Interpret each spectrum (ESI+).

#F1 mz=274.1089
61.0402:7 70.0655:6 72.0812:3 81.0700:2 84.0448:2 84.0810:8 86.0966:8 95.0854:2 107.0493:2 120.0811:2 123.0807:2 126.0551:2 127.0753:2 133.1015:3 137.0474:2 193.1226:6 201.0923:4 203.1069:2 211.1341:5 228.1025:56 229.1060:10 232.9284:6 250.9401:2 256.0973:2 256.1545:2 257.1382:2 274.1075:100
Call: Tentative formulas, best first: C15H16NO4+, score 0.82. The first would be C15H15NO4 as [M+H]+. If C15H16NO4+: fragments: 228.1025 C14H14NO2+, 203.1069 C13H15O2+, 201.0923 C13H13O2+, 133.1015 C10H13+, 127.0753 C7H11O2+, 126.0551 C6H8NO2+, 84.0810 C5H10N+, 72.0812 C4H10N+, 70.0655 C4H8N+. Losses from the precursor: CH2O2 to 228.1025. tR 2.2 min.

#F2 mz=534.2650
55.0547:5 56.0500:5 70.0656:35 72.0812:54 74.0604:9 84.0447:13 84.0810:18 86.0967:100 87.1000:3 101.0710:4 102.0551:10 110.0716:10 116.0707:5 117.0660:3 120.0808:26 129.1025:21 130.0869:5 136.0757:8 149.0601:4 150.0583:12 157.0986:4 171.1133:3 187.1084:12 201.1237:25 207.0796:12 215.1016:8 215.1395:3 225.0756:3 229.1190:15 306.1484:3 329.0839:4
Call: By mass alone: 120.0808 C8H10N+, 116.0707 C5H10NO2+, 102.0551 C4H8NO2+, 86.0967 C5H12N+, 84.0810 C5H10N+, 84.0447 C4H6NO+, 74.0604 C3H8NO+, 72.0812 C4H10N+, 70.0656 C4H8N+, 56.0500 C3H6N+. tR 2.4 min.

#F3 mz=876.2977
69.0340:7[C4H5O+] 70.0655:3 81.0337:4[C5H5O+] 85.0285:4 86.0968:7[C5H12N+] 97.0283:13[C5H5O2+] 99.0444:4 109.0286:34[C6H5O2+] 126.0549:8[C6H8NO2+] 127.0390:20[C6H7O3+] 138.0552:100[C7H8NO2+] 139.0587:4 145.0498:10[C6H9O4+] 168.0658:29[C8H10NO3+] 171.0655:8[C8H11O4+] 204.0869:18[C8H14NO5+] 217.0707:3 259.0815:11[C11H15O7+] 277.0930:8[C11H17O8+] 480.1697:3
Call: Best ion formula, uncertain: C34H54NO25+. tR 2.4 min.

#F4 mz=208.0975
73.0652:3 76.0397:59[C2H6NO2+ (C9H8O lost)] 84.9599:42 91.0544:4[C7H7+ benzyl/tropylium] 102.9704:6 105.0701:100[C8H9+ (C3H5NO3 lost)] 106.0734:9 125.9864:10 131.0858:4[C10H11+ (CH3NO3 lost)] 133.0650:9[C9H9O+ (C2H5NO2 lost)] 143.9970:17 149.0600:4[C9H9O2+ (C2H5NO lost)] 149.0965:4 150.0665:3
Call: [M+H]+ of C11H13NO3, probably Phenylpropionylglycine, O=C(O)CNC(=O)CCc1ccccc1. Likely class: Carboxylic acids and derivatives. tR 2.4 min.
Candidates for C11H13NO3 [M+H]+, with the chance of each: Phenylpropionylglycine, O=C(O)CNC(=O)CCc1ccccc1, p=0.71; other, p=0.29

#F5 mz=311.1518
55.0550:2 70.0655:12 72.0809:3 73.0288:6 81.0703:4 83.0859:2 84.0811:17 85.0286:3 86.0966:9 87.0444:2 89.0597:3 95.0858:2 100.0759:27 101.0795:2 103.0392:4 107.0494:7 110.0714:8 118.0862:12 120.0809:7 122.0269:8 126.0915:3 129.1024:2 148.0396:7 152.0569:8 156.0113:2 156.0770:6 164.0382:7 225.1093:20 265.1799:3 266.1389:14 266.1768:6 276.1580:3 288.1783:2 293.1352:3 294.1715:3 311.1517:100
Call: By mass alone: 120.0809 C8H10N+, 118.0862 C5H12NO2+, 103.0392 C4H7O3+, 95.0858 C7H11+, 89.0597 C4H9O2+, 87.0444 C4H7O2+, 86.0966 C5H12N+, 85.0286 C4H5O2+, 84.0811 C5H10N+, 83.0859 C6H11+, 81.0703 C6H9+, 73.0288 C3H5O2+, 72.0809 C4H10N+, 70.0655 C4H8N+, 55.0550 C4H7+. tR 2.4 min.

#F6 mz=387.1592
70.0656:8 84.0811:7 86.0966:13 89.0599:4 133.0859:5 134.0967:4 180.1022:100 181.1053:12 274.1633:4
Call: Tentative formulas, best first: C17H27N2O6S+, score 0.11. By mass alone: 86.0966 C5H12N+, 84.0811 C5H10N+, 70.0656 C4H8N+. tR 2.8 min.

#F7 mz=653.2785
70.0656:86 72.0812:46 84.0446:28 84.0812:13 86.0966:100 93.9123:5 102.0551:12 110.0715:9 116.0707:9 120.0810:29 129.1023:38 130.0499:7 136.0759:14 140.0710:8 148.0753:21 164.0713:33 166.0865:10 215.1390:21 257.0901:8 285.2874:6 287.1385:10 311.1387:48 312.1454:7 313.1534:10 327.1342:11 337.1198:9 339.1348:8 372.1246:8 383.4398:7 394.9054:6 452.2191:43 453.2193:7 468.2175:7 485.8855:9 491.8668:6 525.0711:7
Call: Tentative formulas, best first: C27H45N2O16+, score 0.13. By mass alone: 130.0499 C5H8NO3+, 120.0810 C8H10N+, 116.0707 C5H10NO2+, 102.0551 C4H8NO2+, 86.0966 C5H12N+, 84.0812 C5H10N+, 84.0446 C4H6NO+, 72.0812 C4H10N+, 70.0656 C4H8N+. tR 2.4 min.

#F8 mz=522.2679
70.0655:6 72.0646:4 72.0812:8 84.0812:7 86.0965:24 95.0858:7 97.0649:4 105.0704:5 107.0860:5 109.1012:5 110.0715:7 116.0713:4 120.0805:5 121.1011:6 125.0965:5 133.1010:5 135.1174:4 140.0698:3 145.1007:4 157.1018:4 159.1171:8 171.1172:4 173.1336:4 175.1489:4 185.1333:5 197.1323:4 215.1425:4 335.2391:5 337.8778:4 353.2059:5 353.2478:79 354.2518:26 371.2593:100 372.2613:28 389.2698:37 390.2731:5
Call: Best ion formula, uncertain: C28H36N5O5+. This scan alone may not settle the call. tR 3.2 min.

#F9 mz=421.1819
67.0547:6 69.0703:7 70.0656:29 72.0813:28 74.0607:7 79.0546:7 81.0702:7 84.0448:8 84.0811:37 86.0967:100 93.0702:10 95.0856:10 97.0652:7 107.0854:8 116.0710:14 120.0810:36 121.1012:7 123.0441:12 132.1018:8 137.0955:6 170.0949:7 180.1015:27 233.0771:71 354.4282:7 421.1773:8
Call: By mass alone: 120.0810 C8H10N+, 116.0710 C5H10NO2+, 107.0854 C8H11+, 95.0856 C7H11+, 93.0702 C7H9+, 86.0967 C5H12N+, 84.0811 C5H10N+, 84.0448 C4H6NO+, 81.0702 C6H9+, 79.0546 C6H7+, 74.0607 C3H8NO+, 72.0813 C4H10N+, 70.0656 C4H8N+, 69.0703 C5H9+, 67.0547 C5H7+. tR 2.8 min.

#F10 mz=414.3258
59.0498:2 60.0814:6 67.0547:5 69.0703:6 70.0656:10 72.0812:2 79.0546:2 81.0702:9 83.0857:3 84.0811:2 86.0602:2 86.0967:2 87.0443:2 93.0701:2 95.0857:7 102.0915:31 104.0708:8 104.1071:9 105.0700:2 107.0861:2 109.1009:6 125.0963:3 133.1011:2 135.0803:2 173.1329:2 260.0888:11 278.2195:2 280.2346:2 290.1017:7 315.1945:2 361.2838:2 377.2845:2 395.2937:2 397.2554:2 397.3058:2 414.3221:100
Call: By mass alone: 173.1329 C13H17+, 133.1011 C10H13+, 109.1009 C8H13+, 107.0861 C8H11+, 105.0700 C8H9+, 104.1071 C5H14NO+, 104.0708 C4H10NO2+, 95.0857 C7H11+, 93.0701 C7H9+, 87.0443 C4H7O2+, 86.0967 C5H12N+, 86.0602 C4H8NO+, 84.0811 C5H10N+, 83.0857 C6H11+, 81.0702 C6H9+, 79.0546 C6H7+, 72.0812 C4H10N+, 70.0656 C4H8N+, 69.0703 C5H9+, 67.0547 C5H7+, 60.0814 C3H10N+, 59.0498 C3H7O+. tR 3.3 min.

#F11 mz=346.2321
69.0704:5[C5H9+] 70.0657:8[C4H8N+] 72.0813:10[C4H10N+] 74.0605:21[C3H8NO+] 84.0445:5[C4H6NO+] 84.0810:7[C5H10N+] 86.0967:100[C5H12N+] 87.1000:10 101.0712:9[C4H9N2O+] 129.1022:4[C6H13N2O+] 132.1021:9[C6H14NO2+] 142.1230:14[C8H16NO+] 143.1183:4[C7H15N2O+] 187.1444:84[C9H19N2O2+ (C7H13NO3 lost)] 188.1469:7 189.1235:4[C8H17N2O3+ (C8H15NO2 lost)] 197.1291:4[C10H17N2O2+ (C6H15NO3 lost)] 200.1841:6 204.0657:8 206.0812:6 215.1395:40[C10H19N2O3+ (C6H13NO2 lost)] 216.1430:4 233.1500:21[C10H21N2O4+ (C6H11NO lost)]
Call: [M+H]+ of C16H31N3O5; a weak lead is Thr-Leu-Ile, CCC(C)C(NC(=O)C(CC(C)C)NC(=O)C(N)C(C)O)C(=O)O or something close to it. Likely class: Polypeptides. tR 2.3 min.
Candidates for C16H31N3O5 [M+H]+, with the chance of each: Thr-Ile-Ile, CCC(C)C(NC(=O)C(NC(=O)C(N)C(C)O)C(C)CC)C(=O)O, p=0.13; Thr-Ile-Leu, CCC(C)C(NC(=O)C(N)C(C)O)C(=O)NC(CC(C)C)C(=O)O, p=0.07; Thr-Leu-Ile, CCC(C)C(NC(=O)C(CC(C)C)NC(=O)C(N)C(C)O)C(=O)O, p=0.05; other, p=0.75

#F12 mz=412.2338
59.0497:66[C3H7O+] 67.0547:30[C5H7+] 70.0656:20 71.0861:27[C5H11+] 72.0813:26 81.0702:59[C6H9+] 83.0858:11[C6H11+] 84.0811:12 91.0543:8[C7H7+] 93.0703:10[C7H9+] 95.0858:61[C7H11+] 97.1015:11[C7H13+] 99.0807:35[C6H11O+] 105.0702:12[C8H9+] 107.0857:11[C8H11+] 109.1014:24[C8H13+] 117.0916:39[C6H13O2+] 119.0859:21[C9H11+] 121.1017:11 123.1169:11[C9H15+] 137.1324:11[C10H17+] 145.1014:10[C11H13+] 151.1121:11[C10H15O+] 159.1166:9[C12H15+] 161.1331:23[C12H17+] 163.1127:8[C11H15O+] 173.1329:11[C13H17+] 179.1432:21[C12H19O+] 277.2171:57 279.2320:100 280.2353:23 359.1874:12[C18H31O5S+ (2 H2O + NH3 lost)] 359.2695:8 377.2787:9 395.2929:24 412.2391:24[precursor]
Call: Best ion formula, uncertain: C18H38NO7S+. tR 3.3 min.

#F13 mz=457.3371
70.0656:11[C4H8N+] 72.0812:29[C4H10N+] 84.0811:23[C5H10N+] 86.0967:100[C5H12N+] 99.0805:3 109.1013:4[C8H13+] 116.0708:4 120.0810:4[C8H10N+] 128.0706:7[C6H10NO2+] 130.0863:20[C6H12NO2+] 132.1022:8[C6H14NO2+] 139.1124:8[C9H15O+] 140.0685:4 147.1131:17[C6H15N2O2+] 151.1120:10[C10H15O+] 155.1064:3 173.1170:3 185.1651:11[C10H21N2O+] 199.1805:17[C11H23N2O+] 213.1602:11[C11H21N2O2+] 227.1768:21[C12H23N2O2+] 228.1791:3 231.1702:15[C11H23N2O3+] 245.1867:13[C12H25N2O3+] 293.2117:21[C18H29O3+ (C5H16N4O2 lost)] 294.2136:3 311.2216:5[C18H31O4+ (C5H14N4O lost)]
Call: Likely formula C23H44N4O5 ([M+H]+, ion C23H45N4O5+). This scan alone may not settle the call. tR 2.9 min.

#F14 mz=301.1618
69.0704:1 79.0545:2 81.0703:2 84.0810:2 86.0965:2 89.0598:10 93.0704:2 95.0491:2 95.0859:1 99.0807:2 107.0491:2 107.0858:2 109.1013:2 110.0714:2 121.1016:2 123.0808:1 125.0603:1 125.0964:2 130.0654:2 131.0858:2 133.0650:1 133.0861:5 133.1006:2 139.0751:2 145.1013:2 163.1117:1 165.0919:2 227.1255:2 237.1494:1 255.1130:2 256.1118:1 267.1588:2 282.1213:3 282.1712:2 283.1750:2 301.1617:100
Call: By mass alone: 145.1013 C11H13+, 131.0858 C10H11+, 130.0654 C9H8N+, 109.1013 C8H13+, 107.0858 C8H11+, 95.0859 C7H11+, 93.0704 C7H9+, 89.0598 C4H9O2+, 86.0965 C5H12N+, 84.0810 C5H10N+, 81.0703 C6H9+, 79.0545 C6H7+, 69.0704 C5H9+. tR 2.8 min.

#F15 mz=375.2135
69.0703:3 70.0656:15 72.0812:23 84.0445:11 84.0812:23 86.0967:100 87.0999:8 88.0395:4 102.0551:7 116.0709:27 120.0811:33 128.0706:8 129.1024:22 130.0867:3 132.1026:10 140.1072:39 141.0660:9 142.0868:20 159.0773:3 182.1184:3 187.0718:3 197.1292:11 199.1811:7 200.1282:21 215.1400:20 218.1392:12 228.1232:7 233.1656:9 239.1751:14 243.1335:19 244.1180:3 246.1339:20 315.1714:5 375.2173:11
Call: Tentative formulas, best first: C17H31N2O7+, score 0.76. The first would be C17H30N2O7 as [M+H]+. If C17H31N2O7+: fragments: 246.1339 C11H20NO5+, 243.1335 C11H19N2O4+, 239.1751 C13H23N2O2+, 233.1656 C14H21N2O+, 228.1232 C11H18NO4+, 218.1392 C10H20NO4+, 215.1400 C10H19N2O3+, 200.1282 C10H18NO3+, 199.1811 C11H23N2O+, 197.1292 C10H17N2O2+, 142.0868 C7H12NO2+, 141.0660 C6H9N2O2+, 140.1072 C8H14NO+, 132.1026 C6H14NO2+, 129.1024 C6H13N2O+, 128.0706 C6H10NO2+, 120.0811 C8H10N+, 116.0709 C5H10NO2+, 102.0551 C4H8NO2+, 86.0967 C5H12N+, 84.0812 C5H10N+, 84.0445 C4H6NO+, 72.0812 C4H10N+, 70.0656 C4H8N+. tR 2.3 min.

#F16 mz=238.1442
55.0549:30[C4H7+ (C9H13NO3 lost)] 59.0498:7[C3H7O+ (C10H13NO2 lost)] 67.0548:11[C5H7+ (C8H13NO3 lost)] 69.0703:7[C5H9+ (C8H11NO3 lost)] 76.0396:6[C2H6NO2+ (C11H14O lost)] 81.0701:21[C6H9+ (C7H11NO3 lost)] 83.0858:53[C6H11+ (C7H9NO3 lost)] 84.0811:13[C5H10N+ (C8H10O3 lost)] 87.0443:14[C4H7O2+ (C9H13NO lost)] 89.0600:87 93.0701:38[C7H9+ (C6H11NO3 lost)] 95.0494:11[C6H7O+ (C7H13NO2 lost)] 95.0856:25[C7H11+ (C6H9NO3 lost)] 105.0337:20[C7H5O+ (C6H15NO2 lost)] 105.0701:16[C8H9+ (C5H11NO3 lost)] 107.0857:21[C8H11+ (C5H9NO3 lost)] 109.1012:13[C8H13+ (C5H7NO3 lost)] 119.0858:25[C9H11+ (C4H9NO3 lost)] 121.1013:81 122.1050:10 123.0807:16[C8H11O+ (C5H9NO2 lost)] 126.0915:100[C7H12NO+ (C6H8O2 lost)] 133.0861:32 133.1017:13[C10H13+ (C3H7NO3 lost)] 134.0966:83[C9H12N+ (C4H8O3 lost)] 135.1170:35[C10H15+ (C3H5NO3 lost)] 145.1017:14[C11H13+ (C2H7NO3 lost)] 147.1172:14[C11H15+ (C2H5NO3 lost)] 156.0661:25[C7H10NO3+ (C6H10 lost)] 161.0968:7[C11H13O+ (C2H7NO2 lost)] 163.0756:19[C10H11O2+ (C3H9NO lost)] 163.1119:36[C11H15O+ (C2H5NO2 lost)] 175.1115:6[C12H15O+ (CH5NO2 lost)] 197.1298:26 219.1389:7 238.1458:15[precursor]
Call: Best ion formula, uncertain: C13H20NO3+. tR 2.7 min.

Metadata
Source: Mus musculus
MS platform: Q Exactive
This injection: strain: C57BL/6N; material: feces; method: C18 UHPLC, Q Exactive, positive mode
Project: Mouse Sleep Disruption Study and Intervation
